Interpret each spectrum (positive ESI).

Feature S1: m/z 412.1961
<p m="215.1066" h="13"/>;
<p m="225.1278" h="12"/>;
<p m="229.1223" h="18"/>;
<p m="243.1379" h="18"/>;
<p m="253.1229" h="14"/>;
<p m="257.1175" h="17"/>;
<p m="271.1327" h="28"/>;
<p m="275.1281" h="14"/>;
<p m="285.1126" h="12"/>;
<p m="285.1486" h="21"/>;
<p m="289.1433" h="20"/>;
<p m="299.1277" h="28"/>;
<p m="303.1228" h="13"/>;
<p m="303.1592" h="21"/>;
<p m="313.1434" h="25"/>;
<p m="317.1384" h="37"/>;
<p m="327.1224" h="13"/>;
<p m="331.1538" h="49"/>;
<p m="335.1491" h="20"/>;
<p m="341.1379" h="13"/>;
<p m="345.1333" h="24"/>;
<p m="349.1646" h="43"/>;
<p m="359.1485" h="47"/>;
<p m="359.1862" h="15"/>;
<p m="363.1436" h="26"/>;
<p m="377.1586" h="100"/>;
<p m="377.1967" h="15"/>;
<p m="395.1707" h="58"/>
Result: Ion C20H30NO8+, likely [M+NH4]+ of C20H26O8; structure open. tR 6.3 min.
Peak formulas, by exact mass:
- 215.1066 C14H15O2+ (C6H15NO6 lost)
- 225.1278 C16H17O+ (C4H13NO7 lost)
- 229.1223 C15H17O2+ (C5H13NO6 lost)
- 243.1379 C16H19O2+ (C4H11NO6 lost)
- 253.1229 C17H17O2+ (C3H13NO6 lost)
- 275.1281 C16H19O4+ (C4H11NO4 lost)
- 285.1126 C17H17O4+ (C3H13NO4 lost)
- 285.1486 C18H21O3+ (C2H9NO5 lost)
- 289.1433 C17H21O4+ (C3H9NO4 lost)
- 299.1277 C18H19O4+ (C2H11NO4 lost)
- 303.1228 C17H19O5+ (C3H11NO3 lost)
- 303.1592 C18H23O4+ (C2H7NO4 lost)
- 313.1434 C19H21O4+ (CH9NO4 lost)
- 317.1384 C18H21O5+ (C2H9NO3 lost)
- 331.1538 C19H23O5+ (CH7NO3 lost)
- 335.1491 C18H23O6+ (C2H7NO2 lost)
- 345.1333 C19H21O6+ (CH9NO2 lost)
- 349.1646 C19H25O6+ (CH5NO2 lost)
- 395.1707 C20H27O8+ (NH3 lost)

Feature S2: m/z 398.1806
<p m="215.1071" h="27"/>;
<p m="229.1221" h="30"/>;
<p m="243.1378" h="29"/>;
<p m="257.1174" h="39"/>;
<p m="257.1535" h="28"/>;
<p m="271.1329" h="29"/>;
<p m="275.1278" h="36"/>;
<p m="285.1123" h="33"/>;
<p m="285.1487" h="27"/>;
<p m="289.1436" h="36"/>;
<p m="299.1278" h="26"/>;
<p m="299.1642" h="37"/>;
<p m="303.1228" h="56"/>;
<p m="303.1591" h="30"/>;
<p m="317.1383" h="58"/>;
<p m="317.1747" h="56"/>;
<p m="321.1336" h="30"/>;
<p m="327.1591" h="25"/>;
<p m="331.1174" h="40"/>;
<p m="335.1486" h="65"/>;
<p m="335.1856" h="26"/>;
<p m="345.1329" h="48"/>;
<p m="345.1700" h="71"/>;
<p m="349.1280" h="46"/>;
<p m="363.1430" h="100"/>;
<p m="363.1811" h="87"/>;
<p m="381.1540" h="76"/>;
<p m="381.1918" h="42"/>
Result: Ion C19H28NO8+, likely [M+NH4]+ of C19H24O8; structure open. tR 6.3 min.
Peak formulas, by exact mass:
- 215.1071 C14H15O2+ (C5H13NO6 lost)
- 229.1221 C15H17O2+ (C4H11NO6 lost)
- 243.1378 C16H19O2+ (C3H9NO6 lost)
- 257.1174 C16H17O3+ (C3H11NO5 lost)
- 257.1535 C17H21O2+ (C2H7NO6 lost)
- 271.1329 C17H19O3+ (C2H9NO5 lost)
- 275.1278 C16H19O4+ (C3H9NO4 lost)
- 285.1123 C17H17O4+ (C2H11NO4 lost)
- 285.1487 C18H21O3+ (CH7NO5 lost)
- 289.1436 C17H21O4+ (C2H7NO4 lost)
- 299.1278 C18H19O4+ (CH9NO4 lost)
- 303.1228 C17H19O5+ (C2H9NO3 lost)
- 303.1591 C18H23O4+ (CH5NO4 lost)
- 317.1383 C18H21O5+ (CH7NO3 lost)
- 321.1336 C17H21O6+ (C2H7NO2 lost)
- 331.1174 C18H19O6+ (CH9NO2 lost)
- 349.1280 C18H21O7+ (CH7NO lost)

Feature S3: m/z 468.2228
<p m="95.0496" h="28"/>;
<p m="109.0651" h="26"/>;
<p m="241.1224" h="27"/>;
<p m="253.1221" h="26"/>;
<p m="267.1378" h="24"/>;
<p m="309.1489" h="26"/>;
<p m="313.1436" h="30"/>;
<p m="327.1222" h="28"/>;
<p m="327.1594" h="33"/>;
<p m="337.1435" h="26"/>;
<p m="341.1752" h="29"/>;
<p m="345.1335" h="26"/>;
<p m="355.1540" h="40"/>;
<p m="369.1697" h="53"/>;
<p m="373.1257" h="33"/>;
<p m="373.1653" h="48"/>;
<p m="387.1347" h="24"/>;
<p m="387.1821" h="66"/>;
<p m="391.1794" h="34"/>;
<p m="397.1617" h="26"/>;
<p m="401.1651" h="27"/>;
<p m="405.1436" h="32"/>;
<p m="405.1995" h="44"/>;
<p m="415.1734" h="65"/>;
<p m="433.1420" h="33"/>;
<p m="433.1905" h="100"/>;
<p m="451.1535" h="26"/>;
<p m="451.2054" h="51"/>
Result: Ion formula C23H34NO9+; adduct and structure open. tR 6.4 min.

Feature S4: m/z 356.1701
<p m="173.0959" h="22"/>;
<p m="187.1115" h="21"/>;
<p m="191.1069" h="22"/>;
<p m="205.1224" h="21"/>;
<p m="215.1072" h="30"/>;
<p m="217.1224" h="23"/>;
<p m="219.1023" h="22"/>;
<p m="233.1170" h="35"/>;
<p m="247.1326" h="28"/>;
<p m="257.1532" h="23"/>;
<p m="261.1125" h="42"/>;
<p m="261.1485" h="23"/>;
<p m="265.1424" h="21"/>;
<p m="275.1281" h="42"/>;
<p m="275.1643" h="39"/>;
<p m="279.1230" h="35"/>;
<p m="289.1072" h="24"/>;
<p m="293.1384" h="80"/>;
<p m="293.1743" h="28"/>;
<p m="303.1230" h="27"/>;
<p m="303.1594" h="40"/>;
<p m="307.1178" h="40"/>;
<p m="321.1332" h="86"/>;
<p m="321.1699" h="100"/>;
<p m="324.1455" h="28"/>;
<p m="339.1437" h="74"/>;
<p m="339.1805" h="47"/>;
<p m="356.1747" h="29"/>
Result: Ion formula C17H26NO7+; adduct and structure open. tR 6.4 min.
Peak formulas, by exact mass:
- 187.1115 C13H15O+ (C4H11NO6 lost)
- 191.1069 C12H15O2+ (C5H11NO5 lost)
- 205.1224 C13H17O2+ (C4H9NO5 lost)
- 215.1072 C14H15O2+ (C3H11NO5 lost)
- 217.1224 C14H17O2+ (C3H9NO5 lost)
- 219.1023 C13H15O3+ (C4H11NO4 lost)
- 233.1170 C14H17O3+ (C3H9NO4 lost)
- 261.1125 C15H17O4+ (C2H9NO3 lost)
- 261.1485 C16H21O3+ (CH5NO4 lost)
- 275.1281 C16H19O4+ (CH7NO3 lost)
- 279.1230 C15H19O5+ (C2H7NO2 lost)
- 289.1072 C16H17O5+ (CH9NO2 lost)
- 293.1384 C16H21O5+ (CH5NO2 lost)
- 303.1230 C17H19O5+ (2 H2O + NH3 lost)
- 307.1178 C16H19O6+ (CH7NO lost)
- 321.1332 C17H21O6+ (H2O + NH3 lost)
- 324.1455 C16H22NO6+ (CH4O lost)
- 339.1437 C17H23O7+ (NH3 lost)
- 356.1747 C17H26NO7+ precursor

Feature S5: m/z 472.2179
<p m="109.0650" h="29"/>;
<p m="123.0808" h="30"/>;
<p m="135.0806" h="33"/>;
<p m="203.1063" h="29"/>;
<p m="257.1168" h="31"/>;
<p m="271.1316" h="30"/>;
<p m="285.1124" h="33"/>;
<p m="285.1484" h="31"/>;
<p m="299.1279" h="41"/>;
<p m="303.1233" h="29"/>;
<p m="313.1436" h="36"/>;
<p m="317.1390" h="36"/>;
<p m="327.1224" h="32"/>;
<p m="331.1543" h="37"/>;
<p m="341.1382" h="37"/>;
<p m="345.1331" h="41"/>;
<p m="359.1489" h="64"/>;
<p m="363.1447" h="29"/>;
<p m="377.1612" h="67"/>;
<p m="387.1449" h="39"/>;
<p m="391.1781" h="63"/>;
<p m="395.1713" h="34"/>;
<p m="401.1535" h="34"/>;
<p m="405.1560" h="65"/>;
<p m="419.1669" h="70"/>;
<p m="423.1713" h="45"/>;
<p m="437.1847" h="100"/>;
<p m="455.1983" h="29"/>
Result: Ion C22H34NO10+, likely [M+NH4]+ of C22H30O10; structure open. tR 6.4 min.
Peak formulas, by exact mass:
- 109.0650 C7H9O+
- 123.0808 C8H11O+
- 135.0806 C9H11O+
- 203.1063 C13H15O2+
- 313.1436 C19H21O4+ (C3H13NO6 lost)
- 331.1543 C19H23O5+ (C3H11NO5 lost)
- 341.1382 C20H21O5+ (C2H13NO5 lost)
- 345.1331 C19H21O6+ (C3H13NO4 lost)
- 359.1489 C20H23O6+ (C2H11NO4 lost)
- 363.1447 C19H23O7+ (C3H11NO3 lost)
- 377.1612 C20H25O7+ (C2H9NO3 lost)
- 387.1449 C21H23O7+ (CH11NO3 lost)
- 395.1713 C20H27O8+ (C2H7NO2 lost)
- 405.1560 C21H25O8+ (CH9NO2 lost)

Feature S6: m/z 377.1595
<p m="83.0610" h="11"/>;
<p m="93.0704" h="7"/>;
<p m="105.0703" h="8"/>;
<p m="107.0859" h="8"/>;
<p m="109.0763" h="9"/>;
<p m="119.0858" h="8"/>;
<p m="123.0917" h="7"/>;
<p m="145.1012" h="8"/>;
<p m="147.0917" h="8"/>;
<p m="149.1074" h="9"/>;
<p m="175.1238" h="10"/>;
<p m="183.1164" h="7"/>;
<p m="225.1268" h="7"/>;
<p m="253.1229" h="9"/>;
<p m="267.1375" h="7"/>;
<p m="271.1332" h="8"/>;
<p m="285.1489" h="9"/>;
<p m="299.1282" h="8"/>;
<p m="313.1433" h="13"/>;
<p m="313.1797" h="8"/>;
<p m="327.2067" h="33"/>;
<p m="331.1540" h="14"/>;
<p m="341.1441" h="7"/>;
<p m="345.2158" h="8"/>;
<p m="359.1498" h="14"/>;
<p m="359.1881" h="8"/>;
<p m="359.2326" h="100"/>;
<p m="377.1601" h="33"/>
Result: Best ion formula, uncertain: C20H25O7+. tR 6.4 min.

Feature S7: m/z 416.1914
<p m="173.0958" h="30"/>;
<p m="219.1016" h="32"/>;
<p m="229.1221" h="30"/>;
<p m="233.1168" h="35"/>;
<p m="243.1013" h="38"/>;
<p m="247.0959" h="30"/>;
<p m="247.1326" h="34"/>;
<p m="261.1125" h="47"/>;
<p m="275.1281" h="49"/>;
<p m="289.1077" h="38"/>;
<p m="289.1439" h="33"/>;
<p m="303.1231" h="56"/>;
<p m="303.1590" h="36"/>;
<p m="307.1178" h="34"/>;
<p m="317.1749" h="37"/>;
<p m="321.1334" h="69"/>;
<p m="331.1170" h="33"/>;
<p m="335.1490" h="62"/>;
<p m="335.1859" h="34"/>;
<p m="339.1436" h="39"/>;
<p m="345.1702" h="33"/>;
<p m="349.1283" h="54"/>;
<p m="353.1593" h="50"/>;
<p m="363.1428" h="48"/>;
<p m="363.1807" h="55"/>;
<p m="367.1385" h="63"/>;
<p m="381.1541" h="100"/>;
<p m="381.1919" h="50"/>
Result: Ion C19H30NO9+, likely [M+NH4]+ of C19H26O9; structure open. tR 6.4 min.
Peak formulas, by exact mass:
- 219.1016 C13H15O3+ (C6H15NO6 lost)
- 275.1281 C16H19O4+ (C3H11NO5 lost)
- 289.1077 C16H17O5+ (C3H13NO4 lost)
- 289.1439 C17H21O4+ (C2H9NO5 lost)
- 303.1231 C17H19O5+ (C2H11NO4 lost)
- 303.1590 C18H23O4+ (CH7NO5 lost)
- 307.1178 C16H19O6+ (C3H11NO3 lost)
- 321.1334 C17H21O6+ (C2H9NO3 lost)
- 335.1490 C18H23O6+ (CH7NO3 lost)
- 339.1436 C17H23O7+ (C2H7NO2 lost)
- 349.1283 C18H21O7+ (CH9NO2 lost)
- 353.1593 C18H25O7+ (CH5NO2 lost)
- 367.1385 C18H23O8+ (CH7NO lost)

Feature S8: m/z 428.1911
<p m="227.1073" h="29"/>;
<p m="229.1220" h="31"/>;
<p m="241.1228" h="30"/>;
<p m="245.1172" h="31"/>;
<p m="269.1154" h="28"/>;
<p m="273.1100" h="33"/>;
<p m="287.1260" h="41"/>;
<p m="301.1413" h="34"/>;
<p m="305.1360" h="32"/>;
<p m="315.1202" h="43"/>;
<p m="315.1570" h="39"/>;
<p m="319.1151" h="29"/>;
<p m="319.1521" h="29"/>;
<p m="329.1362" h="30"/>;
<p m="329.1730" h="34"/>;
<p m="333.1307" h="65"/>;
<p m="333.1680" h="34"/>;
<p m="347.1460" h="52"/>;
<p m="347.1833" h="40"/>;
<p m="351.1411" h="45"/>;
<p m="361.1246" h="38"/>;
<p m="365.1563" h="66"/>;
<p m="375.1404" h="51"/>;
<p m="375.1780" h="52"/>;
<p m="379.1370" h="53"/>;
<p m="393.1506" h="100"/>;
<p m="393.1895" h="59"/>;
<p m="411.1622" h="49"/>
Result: Ion formula C20H30NO9+; adduct and structure open. This scan alone may not settle the call. tR 6.4 min.

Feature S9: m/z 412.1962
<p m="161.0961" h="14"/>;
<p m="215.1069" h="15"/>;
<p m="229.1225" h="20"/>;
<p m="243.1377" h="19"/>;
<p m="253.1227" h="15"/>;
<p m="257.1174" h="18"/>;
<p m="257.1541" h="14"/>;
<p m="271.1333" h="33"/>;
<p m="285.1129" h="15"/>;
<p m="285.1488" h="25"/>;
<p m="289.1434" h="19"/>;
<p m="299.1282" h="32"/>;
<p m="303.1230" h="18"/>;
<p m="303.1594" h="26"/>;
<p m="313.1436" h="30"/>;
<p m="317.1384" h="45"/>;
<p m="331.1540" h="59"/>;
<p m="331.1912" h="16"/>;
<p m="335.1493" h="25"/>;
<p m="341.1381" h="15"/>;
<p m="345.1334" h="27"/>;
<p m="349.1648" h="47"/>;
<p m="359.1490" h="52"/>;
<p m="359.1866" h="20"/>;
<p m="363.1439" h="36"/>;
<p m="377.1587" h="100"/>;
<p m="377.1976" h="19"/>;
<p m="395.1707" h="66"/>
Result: Ion C20H30NO8+, likely [M+NH4]+ of C20H26O8; structure open. tR 6.4 min.
Peak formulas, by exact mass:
- 161.0961 C11H13O+
- 215.1069 C14H15O2+ (C6H15NO6 lost)
- 229.1225 C15H17O2+ (C5H13NO6 lost)
- 243.1377 C16H19O2+ (C4H11NO6 lost)
- 253.1227 C17H17O2+ (C3H13NO6 lost)
- 257.1541 C17H21O2+ (C3H9NO6 lost)
- 271.1333 C17H19O3+ (C3H11NO5 lost)
- 285.1129 C17H17O4+ (C3H13NO4 lost)
- 285.1488 C18H21O3+ (C2H9NO5 lost)
- 289.1434 C17H21O4+ (C3H9NO4 lost)
- 299.1282 C18H19O4+ (C2H11NO4 lost)
- 303.1230 C17H19O5+ (C3H11NO3 lost)
- 303.1594 C18H23O4+ (C2H7NO4 lost)
- 313.1436 C19H21O4+ (CH9NO4 lost)
- 317.1384 C18H21O5+ (C2H9NO3 lost)
- 331.1540 C19H23O5+ (CH7NO3 lost)
- 335.1493 C18H23O6+ (C2H7NO2 lost)
- 345.1334 C19H21O6+ (CH9NO2 lost)
- 349.1648 C19H25O6+ (CH5NO2 lost)
- 359.1490 C20H23O6+ (2 H2O + NH3 lost)
- 363.1439 C19H23O7+ (CH7NO lost)
- 395.1707 C20H27O8+ (NH3 lost)

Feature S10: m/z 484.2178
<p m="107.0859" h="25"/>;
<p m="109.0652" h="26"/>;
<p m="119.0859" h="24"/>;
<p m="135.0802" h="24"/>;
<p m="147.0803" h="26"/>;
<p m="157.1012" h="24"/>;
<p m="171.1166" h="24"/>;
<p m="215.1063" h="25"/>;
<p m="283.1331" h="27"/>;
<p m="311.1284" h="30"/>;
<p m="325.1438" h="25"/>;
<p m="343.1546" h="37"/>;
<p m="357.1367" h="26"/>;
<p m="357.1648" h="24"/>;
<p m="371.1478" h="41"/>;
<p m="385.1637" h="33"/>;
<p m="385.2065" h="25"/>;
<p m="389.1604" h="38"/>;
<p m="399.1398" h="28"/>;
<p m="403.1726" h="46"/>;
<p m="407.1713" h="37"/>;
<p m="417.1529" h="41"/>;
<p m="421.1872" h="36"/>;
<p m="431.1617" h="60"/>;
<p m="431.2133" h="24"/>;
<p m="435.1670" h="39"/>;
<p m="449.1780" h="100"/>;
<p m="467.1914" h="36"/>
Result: Ion formula C23H34NO10+; adduct and structure open. This scan alone may not settle the call. tR 6.4 min.
Peak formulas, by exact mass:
- 107.0859 C8H11+
- 109.0652 C7H9O+
- 119.0859 C9H11+
- 135.0802 C9H11O+
- 147.0803 C10H11O+
- 171.1166 C13H15+
- 215.1063 C14H15O2+
- 325.1438 C20H21O4+ (C3H13NO6 lost)
- 343.1546 C20H23O5+ (C3H11NO5 lost)
- 389.1604 C21H25O7+ (C2H9NO3 lost)
- 407.1713 C21H27O8+ (C2H7NO2 lost)
- 421.1872 C22H29O8+ (CH5NO2 lost)
- 435.1670 C22H27O9+ (CH7NO lost)
- 467.1914 C23H31O10+ (NH3 lost)

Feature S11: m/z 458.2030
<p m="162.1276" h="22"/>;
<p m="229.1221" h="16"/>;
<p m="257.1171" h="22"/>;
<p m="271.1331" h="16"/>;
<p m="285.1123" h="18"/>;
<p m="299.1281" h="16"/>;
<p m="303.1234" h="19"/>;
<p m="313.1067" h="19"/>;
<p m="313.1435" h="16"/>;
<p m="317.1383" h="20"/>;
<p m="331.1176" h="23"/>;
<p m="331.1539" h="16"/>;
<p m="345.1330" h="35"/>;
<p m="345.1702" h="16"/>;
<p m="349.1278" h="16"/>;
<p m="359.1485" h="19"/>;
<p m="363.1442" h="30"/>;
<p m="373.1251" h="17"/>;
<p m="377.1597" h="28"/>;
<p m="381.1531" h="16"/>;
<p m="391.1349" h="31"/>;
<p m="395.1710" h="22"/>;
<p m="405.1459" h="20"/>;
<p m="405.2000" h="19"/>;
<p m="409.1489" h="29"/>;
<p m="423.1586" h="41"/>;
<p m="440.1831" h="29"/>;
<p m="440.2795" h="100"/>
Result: Ion formula C21H32NO10+; adduct and structure open. This scan alone may not settle the call. tR 6.4 min.

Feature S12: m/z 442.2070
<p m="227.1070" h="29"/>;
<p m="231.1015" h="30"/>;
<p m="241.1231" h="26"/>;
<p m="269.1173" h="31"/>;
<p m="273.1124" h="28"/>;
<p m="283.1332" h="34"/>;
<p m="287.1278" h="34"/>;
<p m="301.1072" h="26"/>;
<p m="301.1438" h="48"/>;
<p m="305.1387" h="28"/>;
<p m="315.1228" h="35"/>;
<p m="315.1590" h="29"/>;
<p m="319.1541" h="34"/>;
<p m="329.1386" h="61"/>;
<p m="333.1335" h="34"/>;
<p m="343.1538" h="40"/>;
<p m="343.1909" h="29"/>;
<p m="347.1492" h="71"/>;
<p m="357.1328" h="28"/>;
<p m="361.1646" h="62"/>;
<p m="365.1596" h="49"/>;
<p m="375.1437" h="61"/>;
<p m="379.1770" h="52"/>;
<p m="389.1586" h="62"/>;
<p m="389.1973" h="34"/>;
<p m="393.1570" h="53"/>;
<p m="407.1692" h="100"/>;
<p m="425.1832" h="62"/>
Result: Ion C21H32NO9+, likely [M+NH4]+ of C21H28O9; structure open. tR 6.5 min.
Peak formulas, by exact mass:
- 227.1070 C15H15O2+
- 231.1015 C14H15O3+
- 241.1231 C16H17O2+
- 283.1332 C18H19O3+ (C3H13NO6 lost)
- 301.1438 C18H21O4+ (C3H11NO5 lost)
- 305.1387 C17H21O5+ (C4H11NO4 lost)
- 315.1228 C18H19O5+ (C3H13NO4 lost)
- 315.1590 C19H23O4+ (C2H9NO5 lost)
- 319.1541 C18H23O5+ (C3H9NO4 lost)
- 329.1386 C19H21O5+ (C2H11NO4 lost)
- 333.1335 C18H21O6+ (C3H11NO3 lost)
- 343.1538 C20H23O5+ (CH9NO4 lost)
- 347.1492 C19H23O6+ (C2H9NO3 lost)
- 361.1646 C20H25O6+ (CH7NO3 lost)
- 365.1596 C19H25O7+ (C2H7NO2 lost)
- 375.1437 C20H23O7+ (CH9NO2 lost)
- 379.1770 C20H27O7+ (CH5NO2 lost)
- 393.1570 C20H25O8+ (CH7NO lost)
- 425.1832 C21H29O9+ (NH3 lost)

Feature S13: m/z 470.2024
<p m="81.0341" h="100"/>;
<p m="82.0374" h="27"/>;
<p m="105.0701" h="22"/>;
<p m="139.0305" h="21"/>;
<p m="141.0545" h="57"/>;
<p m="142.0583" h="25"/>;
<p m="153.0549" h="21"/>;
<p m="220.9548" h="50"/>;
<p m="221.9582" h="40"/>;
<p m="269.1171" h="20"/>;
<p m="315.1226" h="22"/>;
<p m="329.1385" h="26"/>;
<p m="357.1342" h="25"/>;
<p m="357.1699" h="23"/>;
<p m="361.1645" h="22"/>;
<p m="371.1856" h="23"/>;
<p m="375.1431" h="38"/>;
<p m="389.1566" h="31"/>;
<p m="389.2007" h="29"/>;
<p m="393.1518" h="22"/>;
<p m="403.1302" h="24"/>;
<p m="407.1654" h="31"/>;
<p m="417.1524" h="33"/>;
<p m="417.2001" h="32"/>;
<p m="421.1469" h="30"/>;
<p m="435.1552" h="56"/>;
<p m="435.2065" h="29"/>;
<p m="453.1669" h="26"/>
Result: Ion formula C22H32NO10+; adduct and structure open. tR 6.5 min.

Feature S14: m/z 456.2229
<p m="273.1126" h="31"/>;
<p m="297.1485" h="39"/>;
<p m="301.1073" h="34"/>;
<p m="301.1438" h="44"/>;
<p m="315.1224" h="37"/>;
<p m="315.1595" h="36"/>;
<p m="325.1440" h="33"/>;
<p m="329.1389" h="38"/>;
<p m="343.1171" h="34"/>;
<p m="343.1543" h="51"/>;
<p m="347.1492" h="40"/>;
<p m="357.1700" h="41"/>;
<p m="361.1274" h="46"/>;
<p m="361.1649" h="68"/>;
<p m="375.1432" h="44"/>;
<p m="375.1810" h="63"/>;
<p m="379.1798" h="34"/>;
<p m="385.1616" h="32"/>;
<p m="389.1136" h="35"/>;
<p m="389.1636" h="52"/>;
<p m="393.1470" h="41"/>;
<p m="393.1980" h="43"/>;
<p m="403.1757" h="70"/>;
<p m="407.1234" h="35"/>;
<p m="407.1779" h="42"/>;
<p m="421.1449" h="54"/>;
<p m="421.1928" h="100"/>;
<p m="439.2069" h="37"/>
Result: Ion formula C22H34NO9+; adduct and structure open. This scan alone may not settle the call. tR 6.5 min.

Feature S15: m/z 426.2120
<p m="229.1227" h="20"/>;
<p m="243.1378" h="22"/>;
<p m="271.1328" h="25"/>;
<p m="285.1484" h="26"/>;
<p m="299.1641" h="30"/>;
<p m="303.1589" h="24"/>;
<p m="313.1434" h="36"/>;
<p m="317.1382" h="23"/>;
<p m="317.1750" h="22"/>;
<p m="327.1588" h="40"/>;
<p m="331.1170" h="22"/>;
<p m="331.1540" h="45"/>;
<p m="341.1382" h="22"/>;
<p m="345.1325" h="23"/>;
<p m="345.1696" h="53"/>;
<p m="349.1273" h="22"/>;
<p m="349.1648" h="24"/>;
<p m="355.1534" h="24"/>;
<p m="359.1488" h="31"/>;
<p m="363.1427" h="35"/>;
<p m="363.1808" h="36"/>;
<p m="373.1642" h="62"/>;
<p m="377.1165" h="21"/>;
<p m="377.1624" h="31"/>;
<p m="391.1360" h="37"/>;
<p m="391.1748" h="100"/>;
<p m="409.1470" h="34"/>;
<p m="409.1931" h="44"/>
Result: Ion C21H32NO8+, likely [M+NH4]+ of C21H28O8; structure open. tR 6.5 min.

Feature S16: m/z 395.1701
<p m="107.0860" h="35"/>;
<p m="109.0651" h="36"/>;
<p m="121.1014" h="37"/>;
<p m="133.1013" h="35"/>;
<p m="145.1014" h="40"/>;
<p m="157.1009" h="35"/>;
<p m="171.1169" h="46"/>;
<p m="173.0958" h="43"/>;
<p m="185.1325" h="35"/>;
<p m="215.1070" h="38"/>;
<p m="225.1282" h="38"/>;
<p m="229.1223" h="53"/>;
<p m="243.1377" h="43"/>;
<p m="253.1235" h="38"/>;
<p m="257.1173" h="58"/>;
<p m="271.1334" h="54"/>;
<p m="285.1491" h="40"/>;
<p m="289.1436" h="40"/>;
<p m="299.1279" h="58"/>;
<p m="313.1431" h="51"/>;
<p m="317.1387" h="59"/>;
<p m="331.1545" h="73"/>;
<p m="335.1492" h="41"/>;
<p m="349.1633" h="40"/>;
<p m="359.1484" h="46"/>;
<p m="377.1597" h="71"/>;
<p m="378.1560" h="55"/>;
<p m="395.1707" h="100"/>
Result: Ion C20H27O8+, likely [M+H]+ of C20H26O8; structure open. tR 6.5 min.
Peak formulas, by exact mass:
- 107.0860 C8H11+
- 109.0651 C7H9O+
- 121.1014 C9H13+
- 133.1013 C10H13+
- 171.1169 C13H15+
- 185.1325 C14H17+
- 215.1070 C14H15O2+ (C6H12O6 lost)
- 225.1282 C16H17O+ (C4H10O7 lost)
- 229.1223 C15H17O2+ (C5H10O6 lost)
- 243.1377 C16H19O2+ (C4H8O6 lost)
- 253.1235 C17H17O2+ (C3H10O6 lost)
- 257.1173 C16H17O3+ (C4H10O5 lost)
- 271.1334 C17H19O3+ (C3H8O5 lost)
- 285.1491 C18H21O3+ (C2H6O5 lost)
- 289.1436 C17H21O4+ (C3H6O4 lost)
- 299.1279 C18H19O4+ (C2H8O4 lost)
- 317.1387 C18H21O5+ (C2H6O3 lost)
- 331.1545 C19H23O5+ (CH2O2 + H2O lost)
- 335.1492 C18H23O6+ (C2H4O2 lost)
- 377.1597 C20H25O7+ (H2O lost)
- 395.1707 C20H27O8+ precursor

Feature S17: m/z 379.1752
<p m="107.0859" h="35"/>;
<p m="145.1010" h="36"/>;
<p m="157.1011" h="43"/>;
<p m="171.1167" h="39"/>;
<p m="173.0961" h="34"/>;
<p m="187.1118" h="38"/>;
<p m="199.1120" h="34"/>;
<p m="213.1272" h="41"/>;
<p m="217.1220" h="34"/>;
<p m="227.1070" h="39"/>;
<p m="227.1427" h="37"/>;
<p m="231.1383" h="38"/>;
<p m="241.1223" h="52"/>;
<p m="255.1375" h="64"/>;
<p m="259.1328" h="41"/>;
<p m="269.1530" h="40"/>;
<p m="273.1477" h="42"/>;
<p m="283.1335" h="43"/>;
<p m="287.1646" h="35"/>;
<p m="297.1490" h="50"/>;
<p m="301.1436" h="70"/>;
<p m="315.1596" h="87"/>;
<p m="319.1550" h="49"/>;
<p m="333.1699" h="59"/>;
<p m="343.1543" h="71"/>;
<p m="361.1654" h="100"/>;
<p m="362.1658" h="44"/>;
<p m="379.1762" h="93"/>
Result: Ion C20H27O7+, likely [M+H]+ of C20H26O7; structure open. tR 6.5 min.
Peak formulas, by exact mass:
- 107.0859 C8H11+
- 171.1167 C13H15+
- 187.1118 C13H15O+ (C7H12O6 lost)
- 199.1120 C14H15O+ (C6H12O6 lost)
- 213.1272 C15H17O+ (C5H10O6 lost)
- 217.1220 C14H17O2+ (C6H10O5 lost)
- 227.1070 C15H15O2+ (C5H12O5 lost)
- 231.1383 C15H19O2+ (C5H8O5 lost)
- 241.1223 C16H17O2+ (C4H10O5 lost)
- 259.1328 C16H19O3+ (C4H8O4 lost)
- 283.1335 C18H19O3+ (C2H8O4 lost)
- 287.1646 C18H23O3+ (C2H4O4 lost)
- 297.1490 C19H21O3+ (CH6O4 lost)
- 301.1436 C18H21O4+ (C2H6O3 lost)
- 315.1596 C19H23O4+ (CH2O2 + H2O lost)
- 319.1550 C18H23O5+ (C2H4O2 lost)
- 333.1699 C19H25O5+ (CH2O2 lost)
- 343.1543 C20H23O5+ (2 H2O lost)
- 361.1654 C20H25O6+ (H2O lost)
- 379.1762 C20H27O7+ precursor

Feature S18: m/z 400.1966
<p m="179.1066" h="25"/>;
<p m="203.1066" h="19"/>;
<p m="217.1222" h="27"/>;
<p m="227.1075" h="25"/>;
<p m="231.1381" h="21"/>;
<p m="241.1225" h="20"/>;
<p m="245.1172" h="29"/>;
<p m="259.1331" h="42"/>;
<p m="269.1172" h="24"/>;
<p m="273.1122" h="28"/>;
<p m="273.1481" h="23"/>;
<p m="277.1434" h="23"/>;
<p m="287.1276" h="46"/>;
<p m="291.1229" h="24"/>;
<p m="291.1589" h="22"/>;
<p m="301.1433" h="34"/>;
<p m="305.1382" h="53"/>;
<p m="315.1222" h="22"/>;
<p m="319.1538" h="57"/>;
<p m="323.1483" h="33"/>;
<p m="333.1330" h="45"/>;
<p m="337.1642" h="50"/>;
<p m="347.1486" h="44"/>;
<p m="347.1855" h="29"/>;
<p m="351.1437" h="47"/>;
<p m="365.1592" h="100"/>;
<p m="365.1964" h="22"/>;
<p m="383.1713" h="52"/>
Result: Ion C19H30NO8+, likely [M+NH4]+ of C19H26O8; structure open. tR 6.5 min.
Peak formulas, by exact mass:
- 179.1066 C11H15O2+
- 203.1066 C13H15O2+ (C6H15NO6 lost)
- 217.1222 C14H17O2+ (C5H13NO6 lost)
- 231.1381 C15H19O2+ (C4H11NO6 lost)
- 241.1225 C16H17O2+ (C3H13NO6 lost)
- 259.1331 C16H19O3+ (C3H11NO5 lost)
- 269.1172 C17H17O3+ (C2H13NO5 lost)
- 273.1122 C16H17O4+ (C3H13NO4 lost)
- 277.1434 C16H21O4+ (C3H9NO4 lost)
- 287.1276 C17H19O4+ (C2H11NO4 lost)
- 291.1229 C16H19O5+ (C3H11NO3 lost)
- 301.1433 C18H21O4+ (CH9NO4 lost)
- 305.1382 C17H21O5+ (C2H9NO3 lost)
- 319.1538 C18H23O5+ (CH7NO3 lost)
- 333.1330 C18H21O6+ (CH9NO2 lost)
- 351.1437 C18H23O7+ (CH7NO lost)
- 383.1713 C19H27O8+ (NH3 lost)

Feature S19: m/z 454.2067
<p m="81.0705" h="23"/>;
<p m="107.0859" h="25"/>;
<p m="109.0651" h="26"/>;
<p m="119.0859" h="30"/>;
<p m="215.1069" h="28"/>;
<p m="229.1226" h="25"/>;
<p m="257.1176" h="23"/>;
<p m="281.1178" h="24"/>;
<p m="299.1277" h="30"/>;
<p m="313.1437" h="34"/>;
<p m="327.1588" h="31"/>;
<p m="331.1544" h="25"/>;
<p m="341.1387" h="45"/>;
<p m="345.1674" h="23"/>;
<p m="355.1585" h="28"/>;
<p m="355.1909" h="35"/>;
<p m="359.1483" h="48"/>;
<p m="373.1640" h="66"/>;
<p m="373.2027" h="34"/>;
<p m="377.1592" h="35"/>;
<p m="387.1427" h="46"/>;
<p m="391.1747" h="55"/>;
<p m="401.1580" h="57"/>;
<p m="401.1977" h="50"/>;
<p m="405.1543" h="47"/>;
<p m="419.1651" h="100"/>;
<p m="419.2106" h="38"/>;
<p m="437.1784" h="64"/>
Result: Ion C22H32NO9+, likely [M+NH4]+ of C22H28O9; structure open. tR 6.5 min.

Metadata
Source given for the study: environmental samples
Instrument: Q Exactive
Study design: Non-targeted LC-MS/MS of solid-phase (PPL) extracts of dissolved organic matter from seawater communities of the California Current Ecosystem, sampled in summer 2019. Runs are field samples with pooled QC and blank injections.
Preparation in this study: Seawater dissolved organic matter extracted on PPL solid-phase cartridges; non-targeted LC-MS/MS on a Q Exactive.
Extract: PPL solid-phase extraction
Setting: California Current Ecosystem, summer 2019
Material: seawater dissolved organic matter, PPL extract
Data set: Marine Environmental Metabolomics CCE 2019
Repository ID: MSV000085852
